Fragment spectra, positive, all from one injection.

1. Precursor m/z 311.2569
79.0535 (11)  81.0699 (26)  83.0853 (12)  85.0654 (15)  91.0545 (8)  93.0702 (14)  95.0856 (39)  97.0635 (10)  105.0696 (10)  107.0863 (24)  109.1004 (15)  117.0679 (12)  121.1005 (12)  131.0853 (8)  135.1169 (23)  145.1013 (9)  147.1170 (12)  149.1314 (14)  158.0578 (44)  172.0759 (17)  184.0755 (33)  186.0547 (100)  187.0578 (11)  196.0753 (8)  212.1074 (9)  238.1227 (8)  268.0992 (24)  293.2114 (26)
Low-mass fragments fit 149.1314 C11H17+, 135.1169 C10H15+, 121.1005 C9H13+, 109.1004 C8H13+, 107.0863 C8H11+, 105.0696 C8H9+, 95.0856 C7H11+, 93.0702 C7H9+, 91.0545 C7H7+, 85.0654 C5H9O+, 83.0853 C6H11+, 81.0699 C6H9+, 79.0535 C6H7+. No confident formula. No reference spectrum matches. RT = 377 s

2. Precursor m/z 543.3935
270.1842 (22)(C18H24NO+)  271.1874 (5)  272.1998 (100)(C18H26NO+)  273.2033 (21)
Tentative composition C36H51N2O2+. Estimated probability 0.82. RT = 377 s

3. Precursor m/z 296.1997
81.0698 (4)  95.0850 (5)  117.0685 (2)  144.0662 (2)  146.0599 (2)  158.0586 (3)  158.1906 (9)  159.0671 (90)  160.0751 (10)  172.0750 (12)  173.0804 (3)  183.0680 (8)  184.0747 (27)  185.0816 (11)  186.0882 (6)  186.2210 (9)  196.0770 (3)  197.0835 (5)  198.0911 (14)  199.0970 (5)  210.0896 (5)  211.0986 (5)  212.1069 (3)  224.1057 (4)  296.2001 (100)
Ranked ion formulas (unconfirmed): C20H26NO+, score 0.86. Top candidate: [M+H]+ of C20H25NO. Under C20H26NO+: fragments: 224.1057 C15H14NO+, 210.0896 C14H12NO+, 198.0911 C13H12NO+, 184.0747 C12H10NO+, 172.0750 C11H10NO+, 160.0751 C10H10NO+, 95.0850 C7H11+, 81.0698 C6H9+. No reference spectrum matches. RT = 378 s

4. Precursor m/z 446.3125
119.0364 (2)  135.1139 (2)  136.0615 (100)(C5H6N5+)  137.0625 (7)  279.2303 (7)(C18H31O2+)  446.3135 (28)(C24H40N5O3+ (precursor))
Tentative composition C24H40N5O3+. Estimated probability 0.52. RT = 379 s.
Possible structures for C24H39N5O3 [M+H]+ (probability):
COC(=O)CCCCCCCCCCCCCCCCC(=O)Nc1ncnc2nc[nH]c12 (in silico) 11%
other 89%

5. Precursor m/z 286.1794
144.0493 (4)  145.0521 (4)  146.0593 (17)(C9H8NO+)  147.0676 (8)(C9H9NO+•)  158.0608 (4)  159.0674 (16)(C10H9NO+•)  160.0737 (6)  162.0541 (6)(C9H8NO2+)  164.0616 (3)  172.0758 (3)(C11H10NO+)  173.0838 (3)  174.0533 (13)(C10H8NO2+)  175.0622 (50)(C10H9NO2+•)  176.0686 (10)  183.0670 (4)  184.0751 (7)(C12H10NO+)  186.0555 (9)(C11H8NO2+)  187.0590 (3)  188.0690 (10)(C11H10NO2+ (loss of C7H14))  196.0741 (3)  200.0666 (3)  201.0825 (5)  202.0839 (4)  210.0929 (6)  212.0982 (3)  268.0960 (12)  269.1000 (4)  286.1799 (100)(C18H24NO2+ (precursor))
[M+H]+ of C18H23NO2; best candidate, uncertain: 1-hydroxy-2-(non-1-en-1-yl)quinolin-4-one, CCCCCCCC=Cc1cc(=O)c2ccccc2n1O. Estimated probability 0.57. RT = 384 s.
Possible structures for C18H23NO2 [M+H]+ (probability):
1-hydroxy-2-(non-1-en-1-yl)quinolin-4-one, CCCCCCCC=Cc1cc(=O)c2ccccc2n1O 57%
CCCCCC=CCc1c(C)c(O)c2ccccc2[n+]1[O-] 13%
other 30%

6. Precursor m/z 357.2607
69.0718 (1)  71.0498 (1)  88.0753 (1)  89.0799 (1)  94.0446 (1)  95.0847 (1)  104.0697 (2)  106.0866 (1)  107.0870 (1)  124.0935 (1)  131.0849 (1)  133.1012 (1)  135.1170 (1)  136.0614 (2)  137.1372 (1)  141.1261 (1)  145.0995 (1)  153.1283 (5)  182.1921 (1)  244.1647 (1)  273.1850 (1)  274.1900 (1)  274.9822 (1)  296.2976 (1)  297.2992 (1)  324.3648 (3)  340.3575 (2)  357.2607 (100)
Tentative composition C20H37O5+. A better scan would help confirm this. RT = 395 s

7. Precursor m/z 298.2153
95.0868 (1)  130.0671 (1)  144.0661 (1)  158.0617 (1)  158.1912 (2)  159.0679 (33)(C10H9NO+•)  160.0723 (5)  168.0807 (1)  169.0867 (1)  172.0752 (27)(C11H10NO+)  173.0812 (6)  184.0744 (5)(C12H10NO+)  185.0814 (8)  186.0883 (6)  186.2223 (2)  198.0923 (2)  199.0977 (1)  200.1059 (1)  214.1234 (1)  228.1376 (1)  296.2027 (1)  298.2158 (100)(C20H28NO+ (precursor))
Ion C20H28NO+, likely [M+H]+ of C20H27NO; structure open. A better scan would help confirm this. Estimated probability 0.80. RT = 398 s.
Possible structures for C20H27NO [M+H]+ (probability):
2-undec-3-enyl-1H-quinolin-4-one, CCCCCCCC=CCCc1cc(=O)c2ccccc2[nH]1 18%
3-ethyl-2-non-2-enyl-1H-quinolin-4-one, CCCCCCC=CCc1[nH]c2ccccc2c(=O)c1CC 12%
3-ethyl-2-non-1-enyl-1H-quinolin-4-one, CCCCCCCC=Cc1[nH]c2ccccc2c(=O)c1CC 7%
2-[(Z)-undec-4-enyl]-1H-quinolin-4-one, CCCCCCC=CCCCc1cc(=O)c2ccccc2[nH]1 5%
other 58%

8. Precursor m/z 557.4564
81.0705 (6)(C6H9+)  95.0859 (12)(C7H11+)  109.1014 (9)(C8H13+)  119.0845 (7)(C9H11+)  121.1004 (8)(C9H13+)  123.1171 (8)(C9H15+)  133.0994 (9)  135.1155 (6)(C10H15+)  137.1320 (5)(C10H17+)  147.1172 (7)(C11H15+)  149.1330 (8)(C11H17+)  161.1329 (6)(C12H17+)  163.1484 (6)(C12H19+)  175.1480 (5)(C13H19+)  187.1480 (4)(C14H19+)  215.1803 (4)  260.1642 (48)  261.1668 (7)  277.2128 (4)  305.2479 (9)(C20H33O2+)  319.2634 (6)(C21H35O2+)  375.3262 (9)(C25H43O2+)  389.3416 (8)(C26H45O2+)  403.3607 (5)  521.4348 (7)(C36H57O2+ (loss of 2 H2O))  539.4460 (22)(C36H59O3+ (loss of H2O))  540.4513 (8)  557.4560 (100)(C36H61O4+ (precursor))
Tentative composition C36H61O4+. A better scan would help confirm this. Estimated probability 0.51. RT = 402 s

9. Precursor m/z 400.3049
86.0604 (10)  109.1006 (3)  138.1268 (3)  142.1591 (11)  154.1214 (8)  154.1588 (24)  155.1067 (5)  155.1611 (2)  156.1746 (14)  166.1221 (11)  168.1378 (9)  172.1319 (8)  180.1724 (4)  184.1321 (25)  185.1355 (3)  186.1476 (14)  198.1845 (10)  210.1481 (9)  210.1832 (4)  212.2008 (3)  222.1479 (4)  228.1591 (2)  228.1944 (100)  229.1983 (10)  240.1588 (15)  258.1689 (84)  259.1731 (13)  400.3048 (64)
Ranked ion formulas (unconfirmed): C22H42NO5+, score 0.77. Under C22H42NO5+: peaks explained: 258.1689 C13H24NO4+, 240.1588 C13H22NO3+, 228.1944 C13H26NO2+, 210.1832 C13H24NO+, 210.1481 C12H20NO2+, 198.1845 C12H24NO+, 186.1476 C10H20NO2+, 184.1321 C10H18NO2+, 172.1319 C9H18NO2+, 168.1378 C10H18NO+, 166.1221 C10H16NO+, 156.1746 C10H22N+, 155.1067 C9H15O2+, 154.1588 C10H20N+, 154.1214 C9H16NO+, 142.1591 C9H20N+, 86.0604 C4H8NO+. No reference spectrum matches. RT = 403 s

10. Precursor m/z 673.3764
85.0280 (1)  129.0564 (1)  169.0456 (1)(C6H10NaO4+)  211.1303 (5)(C10H20NaO3+)  212.1332 (1)  315.1044 (23)  316.1099 (3)  333.1152 (2)  357.1877 (2)  381.2605 (28)  382.2643 (6)  383.2663 (1)  503.2458 (10)  504.2485 (2)  505.2555 (1)  527.3190 (11)  528.3224 (3)  673.3767 (100)(C32H58NaO13+ (precursor))
[M+Na]+ of C32H58O13; a weak lead is Rha-Rha-C10-C10, CCCCCCCC(CC(=O)O)OC(=O)CC(CCCCCCC)OC1OC(C)C(O)C(O)C1OC1OC(C)C(O)C(O)C1O or something close to it. Estimated probability 0.67. RT = 403 s.
Possible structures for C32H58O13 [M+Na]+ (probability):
Rha-Rha-C10-C10, CCCCCCCC(CC(=O)O)OC(=O)CC(CCCCCCC)OC1OC(C)C(O)C(O)C1OC1OC(C)C(O)C(O)C1O 67%
CCCCCCCC(CC(=O)O)OC(=O)CC(CCCCCCC)OC1OC(C)C(O)C(OC2OC(C)C(O)C(O)C2O)C1O 6%
CCCCCCCC(CC(=O)O)OC(=O)CC(CCCCCCC)OC1(OC2OC(C)C(O)C(O)C2O)COC(C)C(O)C1O 5%
CCCCCC(C)C(CC(=O)O)OC(=O)CC(OC1OC(C)C(O)C(O)C1OC1OC(C)C(O)C(O)C1O)C(C)CCCCC 4%
other 18%

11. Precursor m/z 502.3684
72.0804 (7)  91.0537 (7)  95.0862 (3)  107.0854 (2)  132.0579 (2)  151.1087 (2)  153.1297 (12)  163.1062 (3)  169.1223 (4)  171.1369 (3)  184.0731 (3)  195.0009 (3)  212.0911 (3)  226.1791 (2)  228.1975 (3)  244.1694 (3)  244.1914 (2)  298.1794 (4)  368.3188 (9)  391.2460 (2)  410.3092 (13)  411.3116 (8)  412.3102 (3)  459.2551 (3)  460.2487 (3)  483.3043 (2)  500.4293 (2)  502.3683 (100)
Tentative composition C34H48NO2+. A better scan would help confirm this. RT = 408 s

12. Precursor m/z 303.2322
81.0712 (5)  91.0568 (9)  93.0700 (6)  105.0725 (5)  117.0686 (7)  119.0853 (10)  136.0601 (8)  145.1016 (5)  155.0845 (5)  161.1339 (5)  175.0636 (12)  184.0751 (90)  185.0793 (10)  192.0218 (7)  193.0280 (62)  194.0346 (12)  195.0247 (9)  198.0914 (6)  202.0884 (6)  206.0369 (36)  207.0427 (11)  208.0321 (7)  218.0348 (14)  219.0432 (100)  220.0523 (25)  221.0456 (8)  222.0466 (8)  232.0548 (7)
Low-mass fragments fit 145.1016 C11H13+, 119.0853 C9H11+, 93.0700 C7H9+. No confident formula. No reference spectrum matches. RT = 409 s

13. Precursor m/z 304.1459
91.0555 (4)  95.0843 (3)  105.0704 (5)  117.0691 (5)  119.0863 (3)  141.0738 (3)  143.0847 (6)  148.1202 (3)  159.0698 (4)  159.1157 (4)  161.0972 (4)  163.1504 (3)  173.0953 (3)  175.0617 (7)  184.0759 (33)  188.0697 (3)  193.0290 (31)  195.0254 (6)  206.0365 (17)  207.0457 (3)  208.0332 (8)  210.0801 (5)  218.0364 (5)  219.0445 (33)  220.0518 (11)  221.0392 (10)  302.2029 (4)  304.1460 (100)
Ranked ion formulas (unconfirmed): C16H22N3OS+, score 0.58; C17H23NO2P+, score 0.26. Top candidate: [M+H]+ of C16H21N3OS. Under C16H22N3OS+: main product ions: 220.0518 C10H10N3OS+, 218.0364 C10H8N3OS+, 206.0365 C9H8N3OS+, 184.0759 C12H10NO+, 173.0953 C12H13O+, 159.1157 C12H15+, 143.0847 C11H11+, 141.0738 C8H13S+, 119.0863 C9H11+, 117.0691 C9H9+, 105.0704 C8H9+, 95.0843 C7H11+. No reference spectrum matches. RT = 410 s

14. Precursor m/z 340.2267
81.0711 (12)  95.0848 (7)(C7H11+)  107.0866 (13)  133.0650 (8)(C9H9O+)  142.0778 (8)(C11H10+•)  145.1022 (14)  159.0678 (58)(C10H9NO+•)  160.0757 (21)(C10H10NO+)  162.0532 (8)  172.0741 (59)(C11H10NO+)  173.0800 (13)  175.0616 (30)(C10H9NO2+•)  184.0754 (11)(C12H10NO+)  186.0911 (11)(C12H12NO+)  186.2214 (20)  187.2207 (8)  197.0863 (7)  200.2014 (15)  212.0882 (7)  214.0877 (8)  216.1054 (8)  226.1190 (8)  230.1146 (7)  256.1316 (10)(C16H18NO2+ (loss of C6H12))  256.9667 (7)  321.2468 (7)  322.2213 (9)  340.2269 (100)(C22H30NO2+ (precursor))
Tentative composition C22H30NO2+. Estimated probability 0.85. RT = 412 s

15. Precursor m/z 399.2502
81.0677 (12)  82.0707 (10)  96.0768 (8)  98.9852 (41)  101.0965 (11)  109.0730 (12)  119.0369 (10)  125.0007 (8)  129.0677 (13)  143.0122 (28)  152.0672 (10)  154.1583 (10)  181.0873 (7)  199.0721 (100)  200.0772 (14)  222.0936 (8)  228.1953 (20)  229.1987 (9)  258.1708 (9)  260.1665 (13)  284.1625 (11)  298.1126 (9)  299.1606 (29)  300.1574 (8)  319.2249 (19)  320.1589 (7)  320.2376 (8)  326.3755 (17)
[M+H]+ of C18H39O7P; best candidate, uncertain: Tri(butoxyethyl)phosphate, CCCCOCCOP(=O)(OCCOCCCC)OCCOCCCC. RT = 412 s

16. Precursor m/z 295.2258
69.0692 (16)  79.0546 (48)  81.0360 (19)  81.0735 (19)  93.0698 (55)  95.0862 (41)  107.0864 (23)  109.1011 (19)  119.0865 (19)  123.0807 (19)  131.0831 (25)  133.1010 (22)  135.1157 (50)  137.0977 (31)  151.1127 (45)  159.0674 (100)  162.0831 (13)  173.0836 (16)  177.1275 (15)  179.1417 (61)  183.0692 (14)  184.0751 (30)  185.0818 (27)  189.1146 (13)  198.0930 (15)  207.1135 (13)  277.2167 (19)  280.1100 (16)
Mass differences fit H2O to 277.2167. Low-mass fragments fit 133.1010 C10H13+, 123.0807 C8H11O+, 109.1011 C8H13+, 95.0862 C7H11+, 93.0698 C7H9+, 79.0546 C6H7+, 69.0692 C5H9+. No confident formula. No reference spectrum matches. RT = 413 s

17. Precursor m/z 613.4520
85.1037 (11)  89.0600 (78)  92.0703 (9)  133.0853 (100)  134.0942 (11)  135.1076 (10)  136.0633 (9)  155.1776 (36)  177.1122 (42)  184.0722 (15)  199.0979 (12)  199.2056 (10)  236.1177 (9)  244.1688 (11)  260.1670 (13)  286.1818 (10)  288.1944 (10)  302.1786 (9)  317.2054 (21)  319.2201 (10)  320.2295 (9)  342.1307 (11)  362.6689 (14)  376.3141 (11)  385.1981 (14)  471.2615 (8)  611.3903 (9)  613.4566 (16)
Low-mass fragments fit 92.0703 C3H10NO2+, 89.0600 C4H9O2+. Commonly read as 89.0600 (polyethylene glycol unit), though other structures fit. No confident formula. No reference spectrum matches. RT = 415 s

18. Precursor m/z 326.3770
184.2048 (2)(C12H26N+)  186.2206 (22)(C12H28N+)  187.2240 (2)  326.3768 (100)(C22H48N+ (precursor))
[M]+ of C22H48N; probably Didecyl-dimethylammonium, CCCCCCCCCC[N+](C)(C)CCCCCCCCCC or a near isomer. Estimated probability 0.81. RT = 416 s.
Possible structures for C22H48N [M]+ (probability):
Didecyl-dimethylammonium, CCCCCCCCCC[N+](C)(C)CCCCCCCCCC 81%
other 19%

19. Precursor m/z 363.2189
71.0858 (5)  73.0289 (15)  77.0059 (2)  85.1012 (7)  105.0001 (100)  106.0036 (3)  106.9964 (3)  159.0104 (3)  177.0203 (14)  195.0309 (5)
Low-mass fragments fit 85.1012 C6H13+, 73.0289 C3H5O2+, 71.0858 C5H11+. Ranked ion formulas (unconfirmed): C18H35O5S+, score 0.30. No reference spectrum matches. RT = 416 s

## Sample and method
Organism or sample type: Pseudomonas aeruginosa
Acquired on: impact
Porcine gastric mucin % w/v: 0.5
Medium: Soothill artificial sputum medium
Strain: PAO1
Setting: static 24-well plate, 37 C
Time: 72 h
Data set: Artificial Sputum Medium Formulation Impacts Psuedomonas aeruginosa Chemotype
Tags: artificial sputum medium, ASM, Biofilm
